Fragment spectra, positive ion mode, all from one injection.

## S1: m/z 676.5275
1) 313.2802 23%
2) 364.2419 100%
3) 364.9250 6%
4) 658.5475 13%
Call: A weak lead: PE O-32:1, C37H74NO7P, [M+H]+. Confidence 0.57. RT 3414 s.

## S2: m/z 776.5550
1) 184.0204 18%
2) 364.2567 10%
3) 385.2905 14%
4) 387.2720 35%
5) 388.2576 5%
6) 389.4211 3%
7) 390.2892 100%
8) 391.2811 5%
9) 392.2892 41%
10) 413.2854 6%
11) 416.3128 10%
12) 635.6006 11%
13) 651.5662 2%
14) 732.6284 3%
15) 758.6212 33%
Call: Ion formula probably C45H79NO7P+. A better scan would help confirm this. RT 3388 s.

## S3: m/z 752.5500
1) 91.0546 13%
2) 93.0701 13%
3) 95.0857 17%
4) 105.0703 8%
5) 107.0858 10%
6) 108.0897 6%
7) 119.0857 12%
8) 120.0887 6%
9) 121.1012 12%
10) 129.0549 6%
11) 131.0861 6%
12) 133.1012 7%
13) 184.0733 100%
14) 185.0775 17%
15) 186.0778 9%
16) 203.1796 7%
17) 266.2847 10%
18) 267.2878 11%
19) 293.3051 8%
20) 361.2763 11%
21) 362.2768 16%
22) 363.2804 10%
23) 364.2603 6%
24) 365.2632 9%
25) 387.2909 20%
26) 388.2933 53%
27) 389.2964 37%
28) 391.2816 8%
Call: Fragments with one fitting formula: 95.0857 C7H11+, 93.0701 C7H9+, 91.0546 C7H7+. RT 3284 s.

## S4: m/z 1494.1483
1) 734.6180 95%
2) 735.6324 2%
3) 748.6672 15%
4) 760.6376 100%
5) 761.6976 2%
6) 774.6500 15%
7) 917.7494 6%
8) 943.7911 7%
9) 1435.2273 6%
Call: Ion formula probably C80H164N2NaO16P2+. Another ion of the same compound would help confirm this. Some main peaks are unassigned, so the spectrum may be mixed. RT 3365 s.

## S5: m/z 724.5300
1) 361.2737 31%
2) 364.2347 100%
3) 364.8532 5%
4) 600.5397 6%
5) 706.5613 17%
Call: Ion formula probably C41H75NO7P+. RT 3375 s.

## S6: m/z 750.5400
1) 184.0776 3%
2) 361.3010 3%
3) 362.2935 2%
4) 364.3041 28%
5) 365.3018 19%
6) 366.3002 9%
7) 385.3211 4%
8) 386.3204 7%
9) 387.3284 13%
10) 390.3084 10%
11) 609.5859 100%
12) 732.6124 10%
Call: Ion formula probably C43H77NO7P+. A better scan would help confirm this. Confidence 0.89. RT 3268 s.

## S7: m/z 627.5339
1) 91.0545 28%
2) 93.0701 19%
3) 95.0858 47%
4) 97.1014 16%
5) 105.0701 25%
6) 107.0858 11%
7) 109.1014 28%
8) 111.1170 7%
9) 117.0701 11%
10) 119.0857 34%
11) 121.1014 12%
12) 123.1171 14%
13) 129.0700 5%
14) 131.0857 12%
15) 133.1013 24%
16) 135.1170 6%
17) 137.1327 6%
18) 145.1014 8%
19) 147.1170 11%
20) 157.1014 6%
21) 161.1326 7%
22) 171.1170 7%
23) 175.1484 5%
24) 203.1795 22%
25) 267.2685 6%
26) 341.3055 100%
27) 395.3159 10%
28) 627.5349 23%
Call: Ion formula probably C41H71O4+. RT 3358 s.

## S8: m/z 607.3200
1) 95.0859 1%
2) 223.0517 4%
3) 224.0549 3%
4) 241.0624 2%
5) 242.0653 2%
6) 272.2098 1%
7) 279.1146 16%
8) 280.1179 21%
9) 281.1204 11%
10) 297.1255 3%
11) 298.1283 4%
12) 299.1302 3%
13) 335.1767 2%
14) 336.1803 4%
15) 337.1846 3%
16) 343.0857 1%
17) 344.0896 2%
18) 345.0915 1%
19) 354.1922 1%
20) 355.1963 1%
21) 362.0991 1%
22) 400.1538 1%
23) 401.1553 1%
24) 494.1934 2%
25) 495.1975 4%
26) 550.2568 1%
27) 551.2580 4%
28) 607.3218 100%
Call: Precursor loses C4H8 to 551.2580. Fragments with one fitting formula: 95.0859 C7H11+. RT 3374 s.

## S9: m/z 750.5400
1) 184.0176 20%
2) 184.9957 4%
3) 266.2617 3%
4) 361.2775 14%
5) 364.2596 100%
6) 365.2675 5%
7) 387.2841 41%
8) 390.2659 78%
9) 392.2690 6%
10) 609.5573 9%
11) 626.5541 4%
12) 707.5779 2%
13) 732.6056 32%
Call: Ion formula probably C43H77NO7P+. A better scan would help confirm this. Confidence 0.67. RT 3396 s.

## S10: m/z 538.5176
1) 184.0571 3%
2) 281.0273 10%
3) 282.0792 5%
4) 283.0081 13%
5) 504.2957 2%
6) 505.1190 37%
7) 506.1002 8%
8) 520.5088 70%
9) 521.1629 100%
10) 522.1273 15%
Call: Precursor loses H2O to 520.5088. Ion formula probably C34H68NO3+. Some main peaks are unassigned, so the spectrum may be mixed. RT 3300 s.

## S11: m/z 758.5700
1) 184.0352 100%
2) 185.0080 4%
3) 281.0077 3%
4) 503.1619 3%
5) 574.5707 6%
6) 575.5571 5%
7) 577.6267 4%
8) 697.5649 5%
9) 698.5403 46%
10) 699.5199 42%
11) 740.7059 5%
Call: A weak lead: PC O-32:0;O, C40H82NO8P, [M+Na]+. Another ion of the same compound would help confirm this. Confidence 0.62. RT 3357 s.

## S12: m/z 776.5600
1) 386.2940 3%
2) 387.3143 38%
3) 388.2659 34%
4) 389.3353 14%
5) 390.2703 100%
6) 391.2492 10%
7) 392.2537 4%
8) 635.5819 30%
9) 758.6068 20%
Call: Ion formula probably C45H79NO7P+. Confidence 0.72. RT 3301 s.

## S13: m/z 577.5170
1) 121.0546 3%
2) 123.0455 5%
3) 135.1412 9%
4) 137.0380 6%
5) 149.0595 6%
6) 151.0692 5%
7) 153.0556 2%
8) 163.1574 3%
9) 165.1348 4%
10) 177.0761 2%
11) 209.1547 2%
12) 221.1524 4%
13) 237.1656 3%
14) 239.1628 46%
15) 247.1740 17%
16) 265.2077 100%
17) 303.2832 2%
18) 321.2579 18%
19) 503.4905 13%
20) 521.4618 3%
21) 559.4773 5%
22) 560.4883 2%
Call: Composition C37H69O4+; not identified further. A better scan would help confirm this. RT 3328 s.

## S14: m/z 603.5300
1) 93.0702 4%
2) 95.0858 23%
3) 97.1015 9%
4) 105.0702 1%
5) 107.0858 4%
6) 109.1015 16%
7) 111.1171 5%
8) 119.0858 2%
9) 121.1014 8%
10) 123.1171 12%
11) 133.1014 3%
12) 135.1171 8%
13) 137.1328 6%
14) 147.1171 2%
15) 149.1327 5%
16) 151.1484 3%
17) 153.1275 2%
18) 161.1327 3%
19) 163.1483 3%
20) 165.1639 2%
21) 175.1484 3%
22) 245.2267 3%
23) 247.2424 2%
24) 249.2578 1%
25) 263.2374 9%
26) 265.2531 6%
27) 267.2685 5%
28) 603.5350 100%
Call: Fragments with one fitting formula: 123.1171 C9H15+, 109.1015 C8H13+, 95.0858 C7H11+. RT 3393 s.

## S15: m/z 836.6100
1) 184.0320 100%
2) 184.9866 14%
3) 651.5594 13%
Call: Ion formula probably C44H86NO13+. A better scan would help confirm this. Confidence 0.67. RT 3357 s.

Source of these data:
Organism: Mus musculus
MS platform: LTQ Orbitrap Velos
Study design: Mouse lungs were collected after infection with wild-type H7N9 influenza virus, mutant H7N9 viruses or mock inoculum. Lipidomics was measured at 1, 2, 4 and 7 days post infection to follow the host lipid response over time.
Sample: material: lung; time: 4 days; method: lipidomics LC-MS/MS positive mode, LTQ Orbitrap Velos
Title: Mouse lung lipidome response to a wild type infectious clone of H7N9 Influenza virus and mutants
